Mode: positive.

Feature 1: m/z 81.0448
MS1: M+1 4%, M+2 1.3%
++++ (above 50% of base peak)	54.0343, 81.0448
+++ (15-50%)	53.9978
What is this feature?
C4H5N2+; most likely C4H4N2 as [M+H]+. No structure assigned. Estimated probability 0.79. Eluted at 116 s. CE 53.
Peak assignments: 81.0448: precursor; 54.0343: C3H4N+ (loss of HCN)
Structure candidates for C4H4N2 [M+H]+, most likely first: Pyrimidine, c1cncnc1 (0.37); Pyrazine, c1cnccn1 (0.28); Pyridazine, c1ccnnc1 (0.13); other (0.22)

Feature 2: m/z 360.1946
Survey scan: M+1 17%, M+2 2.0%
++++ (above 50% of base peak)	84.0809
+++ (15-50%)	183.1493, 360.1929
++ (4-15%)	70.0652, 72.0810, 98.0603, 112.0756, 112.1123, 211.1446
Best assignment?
Ion formula probably C16H30N3O4S+. This spectrum alone may not be enough to confirm it. Estimated probability 0.50. Eluted at 116 s. CE 53.
Peak assignments: 360.1929: precursor; 211.1446: C11H19N2O2+ (loss of C5H11NO2S); 183.1493: C10H19N2O+ (loss of C6H11NO3S); 112.1123: C7H14N+; 112.0756: C6H10NO+; 98.0603: C5H8NO+; 84.0809: C5H10N+; 72.0810: C4H10N+; 70.0652: C4H8N+
Structure candidates for C16H29N3O4S [M+H]+, most likely first: Met-Pro-Leu, CSCCC(N)C(=O)N1CCCC1C(=O)NC(CC(C)C)C(=O)O (0.09); Met-Pro-Ile, CCC(C)C(NC(=O)C1CCCN1C(=O)C(N)CCSC)C(=O)O (0.07); other (0.84)

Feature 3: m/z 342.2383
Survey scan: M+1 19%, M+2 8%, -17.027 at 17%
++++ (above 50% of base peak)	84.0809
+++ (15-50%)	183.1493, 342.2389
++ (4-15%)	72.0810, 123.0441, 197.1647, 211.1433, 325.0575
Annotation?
Fragments with one fitting formula: 123.0441 C7H7O2+, 84.0809 C5H10N+. Possible markers: 84.0809 (lysine or pipecolate immonium). Tentative formulas, best first: C17H32N3O4+, score 0.50. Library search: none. Eluted at 100 s. CE 53.

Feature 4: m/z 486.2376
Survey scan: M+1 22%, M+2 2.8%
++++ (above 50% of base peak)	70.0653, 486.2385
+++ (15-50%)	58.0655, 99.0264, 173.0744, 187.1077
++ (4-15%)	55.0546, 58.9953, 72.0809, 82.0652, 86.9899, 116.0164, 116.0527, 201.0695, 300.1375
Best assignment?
Fragments with one fitting formula: 82.0652 C5H8N+, 72.0809 C4H10N+, 70.0653 C4H8N+, 58.0655 C3H8N+. Possible markers: 70.0653 (proline immonium). No formula scored well. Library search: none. Eluted at 106 s. CE 53.

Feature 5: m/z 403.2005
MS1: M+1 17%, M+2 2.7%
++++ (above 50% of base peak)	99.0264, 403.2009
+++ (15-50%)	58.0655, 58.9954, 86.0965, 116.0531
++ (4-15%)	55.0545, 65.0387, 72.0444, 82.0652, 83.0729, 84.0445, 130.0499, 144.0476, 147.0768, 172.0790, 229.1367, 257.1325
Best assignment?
Fragments with one fitting formula: 147.0768 C5H11N2O3+, 130.0499 C5H8NO3+, 86.0965 C5H12N+, 84.0445 C4H6NO+, 82.0652 C5H8N+, 72.0444 C3H6NO+, 65.0387 C5H5+, 58.0655 C3H8N+, 55.0545 C4H7+. Possible markers: 86.0965 (leucine or isoleucine immonium), 84.0445 (glutamate or glutamine fragment). Tentative formulas, best first: C17H31N4O5S+, score 0.27. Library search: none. Eluted at 116 s. CE 53.

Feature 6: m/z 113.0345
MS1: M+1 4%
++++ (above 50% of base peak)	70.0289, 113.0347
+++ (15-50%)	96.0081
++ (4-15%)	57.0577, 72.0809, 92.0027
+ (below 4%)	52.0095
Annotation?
[M+H]+ of C4H4N2O2, probably Uracil, O=c1cc[nH]c(=O)[nH]1. Estimated probability 0.77. Eluted at 113 s. CE 53.
Peak assignments: 113.0347: precursor; 96.0081: C4H2NO2+ (loss of NH3); 70.0289: C3H4NO+ (loss of HNCO)
Structure candidates for C4H4N2O2 [M+H]+, most likely first: Uracil, O=c1cc[nH]c(=O)[nH]1 (0.77); other (0.23)

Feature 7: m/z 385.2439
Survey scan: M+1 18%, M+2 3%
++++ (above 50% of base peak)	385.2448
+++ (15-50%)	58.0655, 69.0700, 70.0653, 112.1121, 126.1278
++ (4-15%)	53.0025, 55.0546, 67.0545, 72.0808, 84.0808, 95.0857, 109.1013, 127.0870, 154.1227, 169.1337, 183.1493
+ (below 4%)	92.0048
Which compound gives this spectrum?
Fragments with one fitting formula: 169.1337 C9H17N2O+, 154.1227 C9H16NO+, 127.0870 C6H11N2O+, 126.1278 C8H16N+, 112.1121 C7H14N+, 109.1013 C8H13+, 95.0857 C7H11+, 84.0808 C5H10N+, 72.0808 C4H10N+, 70.0653 C4H8N+, 69.0700 C5H9+, 67.0545 C5H7+, 58.0655 C3H8N+, 55.0546 C4H7+. Possible markers: 84.0808 (lysine or pipecolate immonium), 70.0653 (proline immonium). Tentative formulas, best first: C18H33N4O5+, score 0.23. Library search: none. Eluted at 116 s. CE 53.

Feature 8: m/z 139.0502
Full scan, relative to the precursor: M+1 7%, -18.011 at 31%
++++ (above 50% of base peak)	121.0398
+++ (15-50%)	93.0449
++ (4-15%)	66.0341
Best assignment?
Likely Urocanic acid, O=C(O)C=Cc1cnc[nH]1 or a close isomer (C6H6N2O2, [M+H]+). Estimated probability 0.73. Eluted at 103 s. CE 53.
Peak assignments: 121.0398: C6H5N2O+ (loss of H2O); 93.0449: C5H5N2+ (loss of CH2O2); 66.0341: C4H4N+ (loss of C2H3NO2)
Structure candidates for C6H6N2O2 [M+H]+, most likely first: Urocanic acid, O=C(O)C=Cc1cnc[nH]1 (0.39); other (0.61)

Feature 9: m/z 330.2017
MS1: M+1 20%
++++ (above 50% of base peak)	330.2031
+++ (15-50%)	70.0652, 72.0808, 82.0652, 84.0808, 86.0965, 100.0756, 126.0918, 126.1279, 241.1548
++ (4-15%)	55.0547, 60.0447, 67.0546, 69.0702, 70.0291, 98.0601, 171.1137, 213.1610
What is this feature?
Fragments with one fitting formula: 126.1279 C8H16N+, 126.0918 C7H12NO+, 100.0756 C5H10NO+, 98.0601 C5H8NO+, 86.0965 C5H12N+, 84.0808 C5H10N+, 82.0652 C5H8N+, 72.0808 C4H10N+, 70.0652 C4H8N+, 70.0291 C3H4NO+, 69.0702 C5H9+, 67.0546 C5H7+, 60.0447 C2H6NO+, 55.0547 C4H7+. Possible markers: 86.0965 (leucine or isoleucine immonium), 84.0808 (lysine or pipecolate immonium), 70.0652 (proline immonium). Tentative formulas, best first: C15H28N3O5+, score 0.18. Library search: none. Eluted at 113 s. CE 53.

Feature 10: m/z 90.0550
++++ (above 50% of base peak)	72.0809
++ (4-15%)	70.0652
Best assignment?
Ion formula C3H8NO2+; adduct and structure open. Much of the strong signal is not assigned to this ion. The spectrum may be mixed. Eluted at 106 s. CE 53.

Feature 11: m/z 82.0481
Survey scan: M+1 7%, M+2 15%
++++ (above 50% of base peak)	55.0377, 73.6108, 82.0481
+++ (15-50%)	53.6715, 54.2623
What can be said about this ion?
Ion formula C4H5N2+; adduct and structure open. What was isolated is the M+1 isotope of that ion. Eluted at 112 s. CE 53.

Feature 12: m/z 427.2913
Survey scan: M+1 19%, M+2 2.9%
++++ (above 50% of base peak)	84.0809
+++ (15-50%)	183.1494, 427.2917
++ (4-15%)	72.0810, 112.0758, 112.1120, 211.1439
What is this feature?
Tentative formulas, best first: C21H39N4O5+, score 0.86. Top candidate: [M+H]+ of C21H38N4O5. If C21H39N4O5+: assigned ions: 211.1439 C11H19N2O2+, 183.1494 C10H19N2O+, 112.1120 C7H14N+, 112.0758 C6H10NO+, 84.0809 C5H10N+, 72.0810 C4H10N+. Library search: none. Eluted at 103 s. CE 53.

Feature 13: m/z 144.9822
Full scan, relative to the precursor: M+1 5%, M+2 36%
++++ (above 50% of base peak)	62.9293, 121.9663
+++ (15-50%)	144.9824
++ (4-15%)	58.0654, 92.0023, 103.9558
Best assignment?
Likely inorganic or metal-containing ion. Estimated probability 0.80. Eluted at 103 s. CE 53.

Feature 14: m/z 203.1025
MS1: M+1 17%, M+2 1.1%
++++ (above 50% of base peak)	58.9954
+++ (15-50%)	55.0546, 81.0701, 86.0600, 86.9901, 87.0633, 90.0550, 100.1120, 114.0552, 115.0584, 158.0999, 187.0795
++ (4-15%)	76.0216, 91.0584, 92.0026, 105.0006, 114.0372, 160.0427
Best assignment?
Ion formula probably C8H15N2O4+. Much of the strong signal is not assigned to this ion. Eluted at 112 s. CE 53.

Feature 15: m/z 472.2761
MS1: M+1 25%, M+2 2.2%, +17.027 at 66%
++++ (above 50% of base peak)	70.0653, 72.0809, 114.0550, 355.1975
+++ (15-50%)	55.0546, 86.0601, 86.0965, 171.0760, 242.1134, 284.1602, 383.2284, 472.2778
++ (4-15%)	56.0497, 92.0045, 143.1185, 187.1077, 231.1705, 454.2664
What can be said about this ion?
Mass differences fit H2O to 454.2664. Fragments with one fitting formula: 143.1185 C7H15N2O+, 114.0550 C5H8NO2+, 86.0965 C5H12N+, 86.0601 C4H8NO+, 72.0809 C4H10N+, 70.0653 C4H8N+, 56.0497 C3H6N+, 55.0546 C4H7+. Possible markers: 86.0965 (leucine or isoleucine immonium), 70.0653 (proline immonium). Tentative formulas, best first: C21H38N5O7+, score 0.43. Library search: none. Eluted at 106 s. CE 53.

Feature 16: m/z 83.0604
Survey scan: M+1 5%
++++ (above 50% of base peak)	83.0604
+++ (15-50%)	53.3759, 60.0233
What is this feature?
Ion formula C4H7N2+; adduct and structure open. A better scan would help confirm this. Eluted at 119 s. CE 53.

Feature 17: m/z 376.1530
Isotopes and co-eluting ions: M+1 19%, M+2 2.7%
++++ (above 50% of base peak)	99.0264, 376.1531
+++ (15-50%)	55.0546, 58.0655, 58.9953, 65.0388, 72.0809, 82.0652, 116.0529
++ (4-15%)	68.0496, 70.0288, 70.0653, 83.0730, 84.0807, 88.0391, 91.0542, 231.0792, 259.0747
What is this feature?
Fragments with one fitting formula: 91.0542 C7H7+, 88.0391 C3H6NO2+, 84.0807 C5H10N+, 82.0652 C5H8N+, 72.0809 C4H10N+, 70.0653 C4H8N+, 70.0288 C3H4NO+, 68.0496 C4H6N+, 65.0388 C5H5+, 58.0655 C3H8N+, 55.0546 C4H7+. Tentative formulas, best first: C15H26N3O6S+, score 0.22. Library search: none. Eluted at 110 s. CE 53.

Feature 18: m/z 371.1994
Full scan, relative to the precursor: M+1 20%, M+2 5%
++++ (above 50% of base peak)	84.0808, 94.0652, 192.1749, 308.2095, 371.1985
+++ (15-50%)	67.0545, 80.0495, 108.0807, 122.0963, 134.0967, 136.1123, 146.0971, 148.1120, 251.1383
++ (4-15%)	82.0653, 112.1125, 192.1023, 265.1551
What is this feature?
Tentative formulas, best first: C18H31N2O4S+, score 0.65. Top candidate: [M+H]+ of C18H30N2O4S. If C18H31N2O4S+: fragments: 265.1551 C14H21N2O3+, 192.1749 C13H22N+, 192.1023 C11H14NO2+, 148.1120 C10H14N+, 146.0971 C10H12N+, 136.1123 C9H14N+, 134.0967 C9H12N+, 122.0963 C8H12N+, 112.1125 C7H14N+, 108.0807 C7H10N+, 94.0652 C6H8N+, 84.0808 C5H10N+, 82.0653 C5H8N+, 80.0495 C5H6N+, 67.0545 C5H7+. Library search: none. Eluted at 107 s. CE 53.

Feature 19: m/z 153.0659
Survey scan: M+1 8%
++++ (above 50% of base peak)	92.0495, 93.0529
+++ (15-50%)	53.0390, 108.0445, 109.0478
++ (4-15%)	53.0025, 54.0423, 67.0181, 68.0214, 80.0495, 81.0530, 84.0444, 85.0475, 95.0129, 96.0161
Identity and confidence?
[M+H]+ of C7H8N2O2, probably N1-Methyl-4-pyridone-3-carboxamide, Cn1ccc(=O)c(C(N)=O)c1. Much of the strong signal is not assigned to this ion. Eluted at 109 s. CE 53.

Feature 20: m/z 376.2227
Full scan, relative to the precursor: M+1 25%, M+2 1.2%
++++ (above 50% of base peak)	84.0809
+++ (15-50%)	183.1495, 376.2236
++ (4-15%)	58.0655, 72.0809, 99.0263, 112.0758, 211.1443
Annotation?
Ion formula probably C20H30N3O4+. This spectrum alone may not be enough to confirm it. Estimated probability 0.60. Eluted at 116 s. CE 53.
Peak assignments: 376.2236: precursor; 211.1443: C11H19N2O2+ (loss of C9H11NO2); 183.1495: C10H19N2O+ (loss of C10H11NO3); 112.0758: C6H10NO+; 84.0809: C5H10N+; 72.0809: C4H10N+; 58.0655: C3H8N+
Structure candidates for C20H29N3O4 [M+H]+, most likely first: Ile-Phe-Pro, CCC(C)C(N)C(=O)NC(Cc1ccccc1)C(=O)N1CCCC1C(=O)O (0.10); Leu-Phe-Pro, CC(C)CC(N)C(=O)NC(Cc1ccccc1)C(=O)N1CCCC1C(=O)O (0.05); Phe-Ile-Pro, CCC(C)C(NC(=O)C(N)Cc1ccccc1)C(=O)N1CCCC1C(=O)O (0.03); other (0.82)

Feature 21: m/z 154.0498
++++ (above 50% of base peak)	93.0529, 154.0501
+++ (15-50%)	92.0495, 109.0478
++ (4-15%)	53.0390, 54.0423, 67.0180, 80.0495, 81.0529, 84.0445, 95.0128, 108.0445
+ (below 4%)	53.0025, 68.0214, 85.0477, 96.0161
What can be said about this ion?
C7H8NO3+; most likely C7H7NO3 as [M+H]+. No structure assigned. The spectrum may be mixed. Eluted at 109 s. CE 53.

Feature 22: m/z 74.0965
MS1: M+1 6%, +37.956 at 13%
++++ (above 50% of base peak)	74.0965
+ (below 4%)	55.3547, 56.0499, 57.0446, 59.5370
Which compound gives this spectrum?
Ion formula probably C4H12N+. Eluted at 110 s. CE 53.

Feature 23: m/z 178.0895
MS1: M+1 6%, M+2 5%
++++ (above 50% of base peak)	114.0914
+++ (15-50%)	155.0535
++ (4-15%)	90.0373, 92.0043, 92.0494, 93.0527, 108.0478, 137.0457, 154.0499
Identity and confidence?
C7H16NO2S+; most likely C7H15NO2S as [M+H]+. No structure assigned. Estimated probability 0.87. Eluted at 110 s. CE 53.
Peak assignments: 114.0914: C6H12NO+ (loss of CH4OS); 108.0478: C3H10NOS+ (loss of C4H6O); 92.0494: C6H6N+ (loss of CH10O2S); 90.0373: C3H8NS+ (loss of C4H8O2)

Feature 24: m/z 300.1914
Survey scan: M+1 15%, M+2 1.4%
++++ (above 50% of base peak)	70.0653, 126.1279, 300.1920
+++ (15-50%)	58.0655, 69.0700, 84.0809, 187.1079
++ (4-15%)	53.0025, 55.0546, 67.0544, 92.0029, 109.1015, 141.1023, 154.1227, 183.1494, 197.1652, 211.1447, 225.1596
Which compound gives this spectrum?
Ion formula probably C14H26N3O4+. This spectrum alone may not be enough to confirm it. Estimated probability 0.79. Eluted at 116 s. CE 53.
Peak assignments: 300.1920: precursor; 225.1596: C12H21N2O2+ (loss of C2H5NO2); 211.1447: C11H19N2O2+ (loss of C3H7NO2); 197.1652: C11H21N2O+ (loss of C3H5NO3); 187.1079: C8H15N2O3+ (loss of C6H11NO); 183.1494: C10H19N2O+ (loss of C4H7NO3); 154.1227: C9H16NO+ (loss of C5H10N2O3); 141.1023: C7H13N2O+ (loss of C7H13NO3); 126.1279: C8H16N+ (loss of C6H10N2O4); 109.1015: C8H13+ (loss of C6H13N3O4); 84.0809: C5H10N+; 70.0653: C4H8N+; 69.0700: C5H9+; 67.0544: C5H7+; 58.0655: C3H8N+; 55.0546: C4H7+; 53.0025: C3HO+
Structure candidates for C14H25N3O4 [M+H]+, most likely first: Ala-Pro-Ile, CCC(C)C(NC(=O)C1CCCN1C(=O)C(C)N)C(=O)O (0.21); Ala-Ile-Pro, CCC(C)C(NC(=O)C(C)N)C(=O)N1CCCC1C(=O)O (0.06); Ala-Pro-Leu, CC(C)CC(NC(=O)C1CCCN1C(=O)C(C)N)C(=O)O (0.05); Ala-Leu-Pro, CC(C)CC(NC(=O)C(C)N)C(=O)N1CCCC1C(=O)O (0.03); other (0.65)

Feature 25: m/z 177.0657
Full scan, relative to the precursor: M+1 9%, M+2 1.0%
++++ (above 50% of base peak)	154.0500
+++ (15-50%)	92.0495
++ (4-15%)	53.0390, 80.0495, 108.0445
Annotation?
C9H9N2O2+; most likely C9H8N2O2 as [M+H]+. No structure assigned. Much of the strong signal is not assigned to this ion. Eluted at 109 s. CE 53.

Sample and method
Organism or sample type: Mus musculus
MS platform: Thermo Q Exactive Orbitrap
Sample: treatment: vehicle (saline); material: duodenum intestinal content; time: 4 h after injection; chromatography: HILIC; Merck SeQuant ZIC-HILIC (150 x 2.1 mm, 5 µm); treatment group: Vehicle
Project: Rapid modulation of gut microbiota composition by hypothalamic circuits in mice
